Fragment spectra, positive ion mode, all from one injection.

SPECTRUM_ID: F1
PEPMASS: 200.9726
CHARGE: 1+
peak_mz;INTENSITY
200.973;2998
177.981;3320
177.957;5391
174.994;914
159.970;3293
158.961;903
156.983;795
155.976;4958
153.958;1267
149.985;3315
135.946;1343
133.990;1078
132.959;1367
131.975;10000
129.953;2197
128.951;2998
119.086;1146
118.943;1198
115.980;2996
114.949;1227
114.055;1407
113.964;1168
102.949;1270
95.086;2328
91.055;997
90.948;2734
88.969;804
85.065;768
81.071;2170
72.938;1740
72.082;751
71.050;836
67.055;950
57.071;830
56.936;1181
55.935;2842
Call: Likely inorganic or metal-containing ion. (p = 0.65). Eluted at 119 s.

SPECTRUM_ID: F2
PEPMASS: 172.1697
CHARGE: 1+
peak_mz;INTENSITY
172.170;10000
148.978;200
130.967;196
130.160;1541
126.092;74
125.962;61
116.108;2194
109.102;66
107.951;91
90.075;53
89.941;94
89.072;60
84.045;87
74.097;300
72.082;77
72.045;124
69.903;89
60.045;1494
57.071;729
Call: Tentatively N,N-Dibutylacetamide, CCCCN(CCCC)C(C)=O (C10H21NO, [M+H]+). (p = 0.66). Eluted at 166 s.
Peak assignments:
m/z 172.170 C10H22NO+ (precursor)
m/z 130.160 C8H20N+ (loss of C2H2O)
m/z 116.108 C6H14NO+ (loss of C4H8)
m/z 74.097 C4H12N+ (loss of C6H10O)
m/z 72.045 C3H6NO+
m/z 60.045 C2H6NO+
m/z 57.071 C4H9+
Possible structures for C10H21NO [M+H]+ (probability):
N,N-Dibutylacetamide, CCCCN(CCCC)C(C)=O: 0.66
other: 0.34

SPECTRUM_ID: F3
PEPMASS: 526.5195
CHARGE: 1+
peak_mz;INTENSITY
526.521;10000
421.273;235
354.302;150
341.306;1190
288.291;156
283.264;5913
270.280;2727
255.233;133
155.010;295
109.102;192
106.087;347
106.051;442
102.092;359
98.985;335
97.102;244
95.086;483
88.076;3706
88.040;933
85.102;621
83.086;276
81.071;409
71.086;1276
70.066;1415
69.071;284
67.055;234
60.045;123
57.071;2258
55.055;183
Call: Ion formula C33H68NO3+; adduct and structure open. This scan alone may not settle the call. (p = 0.93). Eluted at 218 s.
Peak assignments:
m/z 526.521 C33H68NO3+ (precursor)
m/z 341.306 C21H41O3+
m/z 283.264 C18H35O2+
m/z 270.280 C17H36NO+
m/z 97.102 C7H13+
m/z 95.086 C7H11+
m/z 85.102 C6H13+
m/z 83.086 C6H11+
m/z 81.071 C6H9+
m/z 71.086 C5H11+
m/z 69.071 C5H9+
m/z 57.071 C4H9+

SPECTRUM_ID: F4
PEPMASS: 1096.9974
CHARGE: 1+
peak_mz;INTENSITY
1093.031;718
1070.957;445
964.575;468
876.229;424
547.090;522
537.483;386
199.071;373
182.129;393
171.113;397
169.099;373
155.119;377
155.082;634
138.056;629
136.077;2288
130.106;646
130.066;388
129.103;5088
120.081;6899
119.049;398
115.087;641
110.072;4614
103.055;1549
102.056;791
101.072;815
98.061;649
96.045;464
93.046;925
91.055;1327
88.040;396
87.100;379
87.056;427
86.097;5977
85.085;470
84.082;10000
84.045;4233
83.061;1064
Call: Small ions: 138.056 C7H8NO2+, 136.077 C8H10NO+, 120.081 C8H10N+, 115.087 C5H11N2O+, 110.072 C5H8N3+, 103.055 C8H7+, 102.056 C4H8NO2+, 101.072 C4H9N2O+, 98.061 C5H8NO+, 93.046 C5H5N2+, 91.055 C7H7+, 86.097 C5H12N+, 84.082 C5H10N+, 84.045 C4H6NO+, 83.061 C4H7N2+. Often a marker: 136.077 (tyrosine immonium), 120.081 (phenylalanine immonium), 110.072 (histidine immonium); isomers are possible. Eluted at 359 s.

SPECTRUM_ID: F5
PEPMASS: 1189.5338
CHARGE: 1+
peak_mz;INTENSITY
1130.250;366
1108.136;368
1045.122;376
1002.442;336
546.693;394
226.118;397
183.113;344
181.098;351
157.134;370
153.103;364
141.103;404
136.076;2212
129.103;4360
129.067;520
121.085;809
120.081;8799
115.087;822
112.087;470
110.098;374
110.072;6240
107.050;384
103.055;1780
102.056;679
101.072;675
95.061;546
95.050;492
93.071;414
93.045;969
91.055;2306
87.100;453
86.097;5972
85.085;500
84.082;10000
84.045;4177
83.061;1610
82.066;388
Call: Small ions: 136.076 C8H10NO+, 129.103 C6H13N2O+, 129.067 C5H9N2O2+, 120.081 C8H10N+, 115.087 C5H11N2O+, 110.072 C5H8N3+, 103.055 C8H7+, 102.056 C4H8NO2+, 101.072 C4H9N2O+, 95.061 C5H7N2+, 93.045 C5H5N2+, 91.055 C7H7+, 86.097 C5H12N+, 84.082 C5H10N+, 84.045 C4H6NO+, 83.061 C4H7N2+. Often a marker: 136.076 (tyrosine immonium), 120.081 (phenylalanine immonium), 110.072 (histidine immonium); isomers are possible. Eluted at 362 s.

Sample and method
Organism or sample type: Mus musculus
MS platform: Q Exactive Plus
This injection: health: healthy; method: C8 reverse phase, positive polarity, ddMS2, Q Exactive Plus; treatment: uninfected control; extract: methanol-water then dichloromethane-methanol; latitude and longitude as deposited: 35.19 N, 97.44 W; material: lung tissue
Project: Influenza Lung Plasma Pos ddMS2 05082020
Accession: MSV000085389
